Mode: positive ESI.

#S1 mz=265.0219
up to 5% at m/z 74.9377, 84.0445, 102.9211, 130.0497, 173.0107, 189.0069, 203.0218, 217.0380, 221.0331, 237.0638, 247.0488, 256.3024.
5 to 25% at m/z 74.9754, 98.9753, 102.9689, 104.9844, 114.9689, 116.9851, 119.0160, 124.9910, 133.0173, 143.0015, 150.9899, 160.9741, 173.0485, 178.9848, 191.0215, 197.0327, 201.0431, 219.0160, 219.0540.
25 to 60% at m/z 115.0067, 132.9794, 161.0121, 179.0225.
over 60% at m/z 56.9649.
Precursor loses CH2O2 to 219.0160, C3H2O3 to 179.0225, C5H8O4 to 132.9794, C6H10O5 to 102.9689. No confident formula. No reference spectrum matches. RT 136 s. Collision energy 35.

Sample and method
MS platform: Thermo Orbitrap ID-X tribrid
Run type: pooled QC
Run details: chromatography: Reversed phase; Thermo Accucore C18 (100 2.1mm, 2.6um); material: Blood (plasma)
Study: Metabolomics of COVID patients
